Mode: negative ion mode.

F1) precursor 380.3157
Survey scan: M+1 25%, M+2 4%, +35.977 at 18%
84.9387 (int. 10)
116.0715 (int. 999) <C5H10NO2->
116.9284 (int. 13)
117.0751 (int. 225)
118.9269 (int. 10)
335.2285 (int. 88)
335.3302 (int. 28)
336.3270 (int. 43) <C22H42NO- loss of CO2>
337.3297 (int. 162)
380.3154 (int. 163) <C23H42NO3- precursor>
Result: Ion formula probably C23H42NO3-. (p = 0.67). Observed at 7.0 min. CE 30.

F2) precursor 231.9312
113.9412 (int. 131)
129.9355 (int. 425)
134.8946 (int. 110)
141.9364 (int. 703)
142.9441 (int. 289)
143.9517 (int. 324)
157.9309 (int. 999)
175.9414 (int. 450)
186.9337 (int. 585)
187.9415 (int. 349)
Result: Likely inorganic or metal-containing ion. (p = 0.80). Observed at 7.0 min. CE 30.

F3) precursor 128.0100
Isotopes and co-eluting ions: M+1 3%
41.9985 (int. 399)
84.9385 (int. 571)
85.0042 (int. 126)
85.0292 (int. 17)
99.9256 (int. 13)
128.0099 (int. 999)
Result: Composition C3H2N3O3-; not identified further. Observed at 7.0 min. CE 30.

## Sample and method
Organism or sample type: Mus musculus
MS platform: Thermo Orbitrap Exploris 120
Extract: 80% methanol-water
Material: ileal contents
Strain: C57BL/6J
Time: 8 weeks
Dose: 0 mg/kg
Treatment: saline control (gavage)
Data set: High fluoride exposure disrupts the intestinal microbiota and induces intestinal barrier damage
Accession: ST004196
